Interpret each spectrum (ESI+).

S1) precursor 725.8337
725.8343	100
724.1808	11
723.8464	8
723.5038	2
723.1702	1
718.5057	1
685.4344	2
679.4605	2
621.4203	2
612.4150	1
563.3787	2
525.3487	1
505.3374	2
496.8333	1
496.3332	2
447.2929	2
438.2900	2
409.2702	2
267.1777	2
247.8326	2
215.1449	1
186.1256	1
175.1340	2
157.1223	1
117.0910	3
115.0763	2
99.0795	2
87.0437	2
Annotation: Low-mass fragments fit 157.1223 C9H17O2+, 117.0910 C6H13O2+, 87.0437 C4H7O2+. Retention time: 10.8 min.

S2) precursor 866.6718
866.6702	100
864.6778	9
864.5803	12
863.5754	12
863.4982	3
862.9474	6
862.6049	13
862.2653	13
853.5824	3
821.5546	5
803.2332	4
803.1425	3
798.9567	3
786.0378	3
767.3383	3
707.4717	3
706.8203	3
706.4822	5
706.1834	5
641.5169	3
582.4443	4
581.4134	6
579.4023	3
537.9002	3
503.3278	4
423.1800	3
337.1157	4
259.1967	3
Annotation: Ion formula probably C48H93NNaO10+. Another ion of the same compound would help confirm this. Retention time: 10.6 min.

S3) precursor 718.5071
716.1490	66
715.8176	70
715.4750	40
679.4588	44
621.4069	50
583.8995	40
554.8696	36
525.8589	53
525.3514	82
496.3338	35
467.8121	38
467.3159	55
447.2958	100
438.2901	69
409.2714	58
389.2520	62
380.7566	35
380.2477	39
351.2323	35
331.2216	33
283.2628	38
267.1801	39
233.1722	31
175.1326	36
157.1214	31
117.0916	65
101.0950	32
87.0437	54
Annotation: Low-mass fragments fit 117.0916 C6H13O2+, 87.0437 C4H7O2+. Retention time: 10.8 min.

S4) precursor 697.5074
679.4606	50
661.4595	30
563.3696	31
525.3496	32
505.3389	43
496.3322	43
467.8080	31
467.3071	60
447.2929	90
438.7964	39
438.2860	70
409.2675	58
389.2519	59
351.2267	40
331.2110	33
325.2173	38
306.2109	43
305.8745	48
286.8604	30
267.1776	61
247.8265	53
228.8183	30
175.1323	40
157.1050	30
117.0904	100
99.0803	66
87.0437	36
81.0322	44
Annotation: Low-mass fragments fit 99.0803 C6H11O+, 87.0437 C4H7O2+. Retention time: 10.6 min.

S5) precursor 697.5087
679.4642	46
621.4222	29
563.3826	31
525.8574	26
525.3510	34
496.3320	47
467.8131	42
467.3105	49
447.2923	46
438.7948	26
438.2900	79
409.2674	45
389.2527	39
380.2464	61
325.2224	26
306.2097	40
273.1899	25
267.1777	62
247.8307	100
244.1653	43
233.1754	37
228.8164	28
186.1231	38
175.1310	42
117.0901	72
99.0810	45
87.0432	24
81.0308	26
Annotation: Low-mass fragments fit 99.0810 C6H11O+, 87.0432 C4H7O2+. Retention time: 10.6 min.

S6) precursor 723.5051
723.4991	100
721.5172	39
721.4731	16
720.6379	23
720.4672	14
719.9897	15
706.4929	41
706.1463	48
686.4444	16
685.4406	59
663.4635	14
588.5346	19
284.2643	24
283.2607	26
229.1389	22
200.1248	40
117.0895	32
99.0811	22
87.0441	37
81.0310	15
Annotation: Low-mass fragments fit 99.0811 C6H11O+, 87.0441 C4H7O2+. Retention time: 10.7 min.

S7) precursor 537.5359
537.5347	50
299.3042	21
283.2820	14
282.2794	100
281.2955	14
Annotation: [M+H]+ of C34H68N2O2; a weak lead is N-[2-(hexadecanoylamino)ethyl]hexadecanamide, CCCCCCCCCCCCCCCC(=O)NCCNC(=O)CCCCCCCCCCCCCCC or something close to it. Retention time: 10.5 min.
Structure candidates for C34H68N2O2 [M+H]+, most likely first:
N-[2-(hexadecanoylamino)ethyl]hexadecanamide, CCCCCCCCCCCCCCCC(=O)NCCNC(=O)CCCCCCCCCCCCCCC, p=68%
none of these, p=32%
Peak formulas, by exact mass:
281.2955: C18H37N2+
282.2794: C18H36NO+
299.3042: C18H39N2O+
537.5347: C34H69N2O2+ (precursor)

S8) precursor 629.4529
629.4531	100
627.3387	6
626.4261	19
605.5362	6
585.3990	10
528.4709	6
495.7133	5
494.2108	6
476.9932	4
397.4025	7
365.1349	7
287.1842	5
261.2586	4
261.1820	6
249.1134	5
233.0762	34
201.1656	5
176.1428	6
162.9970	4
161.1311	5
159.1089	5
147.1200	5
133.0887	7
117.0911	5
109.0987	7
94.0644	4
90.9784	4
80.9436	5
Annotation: Ion formula probably C37H61N2O6+. This scan alone may not settle the call. Retention time: 10.7 min.

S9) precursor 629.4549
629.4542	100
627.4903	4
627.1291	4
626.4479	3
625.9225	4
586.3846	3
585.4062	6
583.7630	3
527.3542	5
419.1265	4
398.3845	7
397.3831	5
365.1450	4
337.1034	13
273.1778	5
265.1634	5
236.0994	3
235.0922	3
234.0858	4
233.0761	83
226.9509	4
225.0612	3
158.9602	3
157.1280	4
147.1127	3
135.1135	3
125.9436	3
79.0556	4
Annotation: Ion formula probably C37H61N2O6+. This scan alone may not settle the call. Retention time: 10.8 min.
Peak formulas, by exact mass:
233.0761: C8H13N2O6+
235.0922: C8H15N2O6+
265.1634: C12H25O6+
397.3831: C29H49+
629.4542: C37H61N2O6+ (precursor)

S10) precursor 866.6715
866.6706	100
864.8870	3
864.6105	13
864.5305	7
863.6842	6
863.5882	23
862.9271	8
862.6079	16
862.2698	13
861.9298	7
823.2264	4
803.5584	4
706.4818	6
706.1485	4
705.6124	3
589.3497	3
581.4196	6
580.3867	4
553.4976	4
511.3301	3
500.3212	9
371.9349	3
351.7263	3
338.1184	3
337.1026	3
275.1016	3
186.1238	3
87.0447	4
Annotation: Ion formula probably C48H93NNaO10+. Another ion of the same compound would help confirm this. Retention time: 10.6 min.

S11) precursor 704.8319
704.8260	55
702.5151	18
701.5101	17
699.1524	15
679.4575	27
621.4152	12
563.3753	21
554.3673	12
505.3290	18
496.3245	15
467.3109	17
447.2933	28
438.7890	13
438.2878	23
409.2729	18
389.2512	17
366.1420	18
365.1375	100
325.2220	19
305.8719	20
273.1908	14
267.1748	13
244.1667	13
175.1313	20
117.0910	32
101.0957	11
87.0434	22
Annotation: Low-mass fragments fit 117.0910 C6H13O2+, 87.0434 C4H7O2+. Retention time: 10.5 min.

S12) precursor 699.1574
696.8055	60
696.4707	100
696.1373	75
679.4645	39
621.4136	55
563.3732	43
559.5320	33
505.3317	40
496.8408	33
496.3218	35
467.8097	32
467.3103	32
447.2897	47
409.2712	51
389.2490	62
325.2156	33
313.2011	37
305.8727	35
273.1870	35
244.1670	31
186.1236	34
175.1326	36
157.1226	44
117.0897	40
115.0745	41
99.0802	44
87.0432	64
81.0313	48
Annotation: Low-mass fragments fit 157.1226 C9H17O2+, 99.0802 C6H11O+, 87.0432 C4H7O2+. Retention time: 10.5 min.

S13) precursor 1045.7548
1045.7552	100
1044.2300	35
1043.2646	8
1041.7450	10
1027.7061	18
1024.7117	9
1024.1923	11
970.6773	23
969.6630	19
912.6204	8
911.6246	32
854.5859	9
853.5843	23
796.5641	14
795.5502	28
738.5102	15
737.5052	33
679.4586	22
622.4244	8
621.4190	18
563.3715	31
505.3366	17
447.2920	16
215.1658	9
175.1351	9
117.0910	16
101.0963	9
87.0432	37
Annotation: Low-mass fragments fit 117.0910 C6H13O2+, 101.0963 C6H13O+, 87.0432 C4H7O2+. Retention time: 10.5 min.

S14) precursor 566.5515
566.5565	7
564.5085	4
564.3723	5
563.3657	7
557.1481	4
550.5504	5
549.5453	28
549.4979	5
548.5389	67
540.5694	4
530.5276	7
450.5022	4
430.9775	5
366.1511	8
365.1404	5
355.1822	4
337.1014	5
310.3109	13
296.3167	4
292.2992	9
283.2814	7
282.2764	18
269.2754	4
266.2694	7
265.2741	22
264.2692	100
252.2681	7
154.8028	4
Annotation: Tentatively the lipid Cer 36:1;O2 (C36H71NO3, [M+H]+). Retention time: 10.6 min.
Peak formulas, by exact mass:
252.2681: C17H34N+
264.2692: C18H34N+
292.2992: C20H38N+
310.3109: C20H40NO+
450.5022: C31H64N+
530.5276: C36H68NO+ (loss of 2 H2O)
548.5389: C36H70NO2+ (loss of H2O)
566.5565: C36H72NO3+ (precursor)

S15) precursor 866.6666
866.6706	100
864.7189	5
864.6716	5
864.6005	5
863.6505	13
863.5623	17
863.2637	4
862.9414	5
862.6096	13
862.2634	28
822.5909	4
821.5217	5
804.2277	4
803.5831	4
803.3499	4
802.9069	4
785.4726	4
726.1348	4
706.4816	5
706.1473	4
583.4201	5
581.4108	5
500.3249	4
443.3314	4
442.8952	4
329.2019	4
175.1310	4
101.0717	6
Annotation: Ion formula probably C48H93NNaO10+. Another ion of the same compound would help confirm this. Retention time: 10.6 min.

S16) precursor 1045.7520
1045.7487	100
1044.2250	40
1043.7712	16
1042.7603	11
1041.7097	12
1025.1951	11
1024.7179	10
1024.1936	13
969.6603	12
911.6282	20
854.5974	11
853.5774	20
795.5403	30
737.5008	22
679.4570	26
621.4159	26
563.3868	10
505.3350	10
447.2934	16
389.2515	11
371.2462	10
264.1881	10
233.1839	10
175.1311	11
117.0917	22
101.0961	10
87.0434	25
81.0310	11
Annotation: Low-mass fragments fit 101.0961 C6H13O+, 87.0434 C4H7O2+. Retention time: 10.5 min.

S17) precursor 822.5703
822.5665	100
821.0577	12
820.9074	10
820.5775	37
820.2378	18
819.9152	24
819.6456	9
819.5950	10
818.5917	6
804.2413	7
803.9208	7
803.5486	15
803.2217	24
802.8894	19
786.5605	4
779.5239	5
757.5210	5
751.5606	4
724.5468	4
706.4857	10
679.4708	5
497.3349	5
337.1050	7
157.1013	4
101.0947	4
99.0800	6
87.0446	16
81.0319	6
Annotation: Low-mass fragments fit 157.1013 C12H13+, 87.0446 C4H7O2+. Retention time: 10.7 min.

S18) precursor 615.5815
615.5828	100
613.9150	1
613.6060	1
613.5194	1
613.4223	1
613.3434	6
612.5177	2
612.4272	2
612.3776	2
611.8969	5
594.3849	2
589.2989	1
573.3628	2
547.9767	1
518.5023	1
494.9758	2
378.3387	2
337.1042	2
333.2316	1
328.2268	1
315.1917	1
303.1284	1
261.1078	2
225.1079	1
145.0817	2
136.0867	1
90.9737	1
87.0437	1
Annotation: Ion formula probably C38H76N2NaO2+. Another ion of the same compound would help confirm this. Retention time: 10.8 min.

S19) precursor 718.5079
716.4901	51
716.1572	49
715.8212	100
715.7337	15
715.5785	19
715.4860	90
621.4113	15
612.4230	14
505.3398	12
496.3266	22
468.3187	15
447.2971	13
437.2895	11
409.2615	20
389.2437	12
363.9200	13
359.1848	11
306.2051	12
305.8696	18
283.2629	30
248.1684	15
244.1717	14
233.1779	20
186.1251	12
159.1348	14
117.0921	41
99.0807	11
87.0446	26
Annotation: Low-mass fragments fit 99.0807 C6H11O+, 87.0446 C4H7O2+. Retention time: 10.7 min.

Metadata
Source: Homo sapiens
MS platform: maXis
Study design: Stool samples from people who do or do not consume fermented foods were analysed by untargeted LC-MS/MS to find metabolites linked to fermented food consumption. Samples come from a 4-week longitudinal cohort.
Material: feces
Project: Danone fermentation study
